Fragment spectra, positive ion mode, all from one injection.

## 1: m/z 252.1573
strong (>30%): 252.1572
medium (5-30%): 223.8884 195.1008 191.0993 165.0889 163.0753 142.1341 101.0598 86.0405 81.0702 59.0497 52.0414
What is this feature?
Composition C12H23NNaO3+; not identified further. Another ion of the same compound would help confirm this. RT 203 s.

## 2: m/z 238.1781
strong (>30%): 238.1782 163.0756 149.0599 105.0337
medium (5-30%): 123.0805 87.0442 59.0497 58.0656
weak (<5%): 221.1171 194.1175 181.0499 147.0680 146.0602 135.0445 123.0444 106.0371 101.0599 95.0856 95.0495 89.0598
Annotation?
Composition C12H25NNaO2+; not identified further. Another ion of the same compound would help confirm this. RT 206 s.

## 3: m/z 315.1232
strong (>30%): 149.0600 [C9H9O2+ (*CCOC(=O)c1ccccc1)]
medium (5-30%): 150.0634 105.0337 [C7H5O+ benzoyl]
What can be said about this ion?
[M+H]+ of C18H18O5, probably Diethylene glycol dibenzoate, O=C(OCCOCCOC(=O)c1ccccc1)c1ccccc1. Confidence 0.84. RT 207 s.
Chance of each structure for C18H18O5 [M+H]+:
Diethylene glycol dibenzoate, O=C(OCCOCCOC(=O)c1ccccc1)c1ccccc1 (84%)
other (16%)

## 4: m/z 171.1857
strong (>30%): 105.0337 100.1122 [C6H14N+]
medium (5-30%): 142.1465 128.1436 [C8H18N+] 125.0963 111.0806 109.1014 106.9634 95.0858 93.0700 [C7H9+] 89.0712 88.9528 83.0858 [C6H11+] 72.0811 [C4H10N+] 72.0447 71.0495
weak (<5%): 171.1861 [C10H23N2+ precursor] 153.0912 148.9772 148.0275 101.1157 97.0650
What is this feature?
C10H23N2+; most likely C10H22N2 as [M+H]+. No structure assigned. A better scan would help confirm this. Confidence 0.80. RT 208 s.

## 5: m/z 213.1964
strong (>30%): 213.1964 [C12H25N2O+ precursor] 137.0963 121.1014 [C9H13+] 73.0400 [C2H5N2O+]
medium (5-30%): 196.1415 195.1381 177.1276 159.1172 149.1327 [C11H17+] 135.1172 [C10H15+] 123.0806 119.0857 111.0806 [C7H11O+] 109.1013 [C8H13+] 107.0857 [C8H11+] 97.1013 [C7H13+] 97.0649 [C6H9O+] 95.0857 [C7H11+] 93.0700 [C7H9+] 88.0757 [C4H10NO+] 85.0650 [C5H9O+] 83.0858 [C6H11+] 81.0701 [C6H9+] 69.0702 [C5H9+] 67.0546 [C5H7+] 61.0402 55.0548 [C4H7+]
weak (<5%): 57.0341 [C3H5O+]
What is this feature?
C12H25N2O+; most likely C12H24N2O as [M+H]+. No structure assigned. Confidence 0.83. RT 209 s.

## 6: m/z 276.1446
strong (>30%): 157.0862 [C8H13O3+] 157.0499 [C7H9O4+] 97.0650 [C6H9O+]
medium (5-30%): 133.0498 [C5H9O4+] 129.0184 [C5H5O4+] 115.0755 [C6H11O2+] 105.0184 [C3H5O4+] 79.0545 [C6H7+]
weak (<5%): 158.0532 139.0755 [C8H11O2+] 98.0683 55.0548 [C4H7+]
Annotation?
C12H22NO6+; most likely C12H18O6 as [M+NH4]+. No structure assigned. Confidence 0.73. RT 210 s.

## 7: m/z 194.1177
strong (>30%): 194.1178 [C11H16NO2+ precursor] 163.0392 135.0443 [C8H7O2+]
medium (5-30%): 137.0963 [C9H13O+] 135.1169 [C10H15+] 121.1014 [C9H13+] 89.0599 59.0497 [C3H7O+] 58.0657 [C3H8N+]
weak (<5%): 177.1275 164.0427 149.9617 139.0522 73.0287 [C3H5O2+]
Best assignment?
C11H16NO2+; most likely C11H15NO2 as [M+H]+. No structure assigned. Confidence 0.74. RT 211 s.

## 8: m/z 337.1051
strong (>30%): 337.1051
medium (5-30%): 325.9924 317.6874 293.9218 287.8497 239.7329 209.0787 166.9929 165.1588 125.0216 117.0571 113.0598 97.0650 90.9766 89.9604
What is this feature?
Tentative composition C18H18NaO5+. A better scan would help confirm this. RT 211 s.

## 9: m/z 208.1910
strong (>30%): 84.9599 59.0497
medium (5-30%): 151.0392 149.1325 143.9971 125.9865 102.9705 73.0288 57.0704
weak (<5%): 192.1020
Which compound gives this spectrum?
C10H26NO3+; most likely C10H22O3 as [M+NH4]+. No structure assigned. Much of the strong signal is not assigned to this ion. RT 212 s.

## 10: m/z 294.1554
strong (>30%): 158.9643 157.0498 [C7H9O4+] 90.9768
medium (5-30%): 237.0912 226.9520 203.0914 [C9H15O5+] 171.1380 [C10H19O2+] 129.0183 [C5H5O4+] 105.0184 [C3H5O4+] 87.0807 [C5H11O+] 80.9480 59.0496 [C3H7O+] 58.0656
weak (<5%): 133.0495 [C5H9O4+] 123.0807 [C8H11O+]
Best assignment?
[M+NH4]+ of C12H20O7, probably Triethyl citrate, CCOC(=O)CC(O)(CC(=O)OCC)C(=O)OCC. Class: Carboxylic acids and derivatives. Confidence 0.86. RT 212 s.
Chance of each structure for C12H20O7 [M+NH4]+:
Triethyl citrate, CCOC(=O)CC(O)(CC(=O)OCC)C(=O)OCC (86%)
other (14%)

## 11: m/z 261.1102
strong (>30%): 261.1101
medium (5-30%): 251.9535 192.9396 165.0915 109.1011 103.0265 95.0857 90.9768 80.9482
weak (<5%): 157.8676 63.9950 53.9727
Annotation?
Composition C13H18NaO4+; not identified further. Another ion of the same compound would help confirm this. RT 216 s.

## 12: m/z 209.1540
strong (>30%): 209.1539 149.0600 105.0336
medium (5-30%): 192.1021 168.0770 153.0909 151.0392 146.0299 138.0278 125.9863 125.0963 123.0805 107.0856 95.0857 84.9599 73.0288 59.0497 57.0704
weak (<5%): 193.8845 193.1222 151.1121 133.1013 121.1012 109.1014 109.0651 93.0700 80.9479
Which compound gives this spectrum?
Tentative composition C13H21O2+. RT 216 s.

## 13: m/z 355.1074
strong (>30%): 305.0705 [C13H13N4O3S+] 259.1193 [C13H15N4O2+] 220.9349 90.9768
medium (5-30%): 323.0817 [C13H15N4O4S+] 306.0742 288.9217 260.1223 257.1041 [C13H13N4O2+] 244.0956 [C12H12N4O2+•] 243.0879 [C12H11N4O2+] 242.0929 [C13H12N3O2+] 200.0819 [C11H10N3O+] 186.0664 [C10H8N3O+] 174.1022 [C10H12N3+] 72.0448 [C3H6NO+]
weak (<5%): 242.9162 216.2318 167.0276 [C7H7N2OS+] 107.1219 91.8927 91.8903
Identity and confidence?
C14H19N4O5S+; most likely C14H18N4O5S as [M+H]+. No structure assigned. A better scan would help confirm this. Confidence 0.89. RT 216 s.

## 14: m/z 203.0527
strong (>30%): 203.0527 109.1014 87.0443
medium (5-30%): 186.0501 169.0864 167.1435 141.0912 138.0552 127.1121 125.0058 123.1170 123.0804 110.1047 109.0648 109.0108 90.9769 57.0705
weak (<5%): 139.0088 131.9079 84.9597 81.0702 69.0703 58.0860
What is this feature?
Composition C12H11OS+; not identified further. A better scan would help confirm this. Much of the strong signal is not assigned to this ion. RT 217 s.

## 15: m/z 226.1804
strong (>30%): 226.1805 [C13H24NO2+ precursor] 180.1749 [C12H22N+] 163.1483 [C12H19+] 90.9768 83.0858 [C6H11+] 81.0701 [C6H9+]
medium (5-30%): 209.1538 [C13H21O2+] 208.1699 [C13H22NO+] 198.1854 [C12H24NO+] 181.1782 181.1589 [C12H21O+] 173.1327 [C13H17+] 138.1280 [C9H16N+] 124.1122 [C8H14N+] 121.1014 [C9H13+] 111.0807 [C7H11O+] 109.1014 [C8H13+] 107.0857 [C8H11+] 97.1014 [C7H13+] 97.0650 [C6H9O+] 95.0857 [C7H11+] 93.0700 [C7H9+] 79.0545 [C6H7+] 71.0495 [C4H7O+] 69.0703 [C5H9+] 67.0546 [C5H7+] 57.0704 [C4H9+] 55.0548 [C4H7+]
What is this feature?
Tentative composition C13H24NO2+. Confidence 0.88. RT 219 s.

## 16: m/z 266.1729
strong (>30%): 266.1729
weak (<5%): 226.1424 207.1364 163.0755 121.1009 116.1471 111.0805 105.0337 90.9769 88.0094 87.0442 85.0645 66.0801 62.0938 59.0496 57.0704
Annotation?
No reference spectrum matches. No confident formula. Low-mass fragments fit 121.1009 C9H13+, 111.0805 C7H11O+, 87.0442 C4H7O2+, 59.0496 C3H7O+, 57.0704 C4H9+. RT 220 s.

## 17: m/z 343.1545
strong (>30%): 163.0756 [C10H11O2+] 105.0337 [C7H5O+]
medium (5-30%): 164.0791
weak (<5%): 106.0370
Annotation?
Tentatively Di(propylene glycol) dibenzoate, CC(COCC(C)OC(=O)c1ccccc1)OC(=O)c1ccccc1 (C20H22O5, [M+H]+). Class: Benzene and substituted derivatives. Confidence 0.61. RT 220 s.
Chance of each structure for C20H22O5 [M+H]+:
Di(propylene glycol) dibenzoate, CC(COCC(C)OC(=O)c1ccccc1)OC(=O)c1ccccc1 (61%)
2-(2-benzoyloxypropoxy)propyl benzoate, CC(COC(=O)c1ccccc1)OCC(C)OC(=O)c1ccccc1 (11%)
3-(3-benzoyloxypropoxy)propyl benzoate, O=C(OCCCOCCCOC(=O)c1ccccc1)c1ccccc1 (10%)
2-(1-benzoyloxypropan-2-yloxy)propyl benzoate, CC(COC(=O)c1ccccc1)OC(C)COC(=O)c1ccccc1 (9%)
other (9%)

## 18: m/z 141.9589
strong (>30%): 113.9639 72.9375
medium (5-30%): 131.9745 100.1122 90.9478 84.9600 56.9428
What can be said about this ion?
Reads as inorganic or metal-containing ion. Confidence 0.80. RT 220 s.

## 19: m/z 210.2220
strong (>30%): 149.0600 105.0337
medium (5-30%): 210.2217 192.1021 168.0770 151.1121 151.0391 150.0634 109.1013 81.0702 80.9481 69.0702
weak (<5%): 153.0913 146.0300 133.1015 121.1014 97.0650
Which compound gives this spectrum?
Tentative composition C14H28N+. Another ion of the same compound would help confirm this. Much of the strong signal is not assigned to this ion. RT 221 s.

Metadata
Acquired on: Q Exactive
Study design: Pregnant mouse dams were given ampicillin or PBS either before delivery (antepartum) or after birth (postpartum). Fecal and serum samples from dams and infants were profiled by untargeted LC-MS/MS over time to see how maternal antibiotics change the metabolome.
Method: C18 positive mode DDA Q Exactive
Run type: blank
Dataset: Maternal Infant Mouse Antibiotics
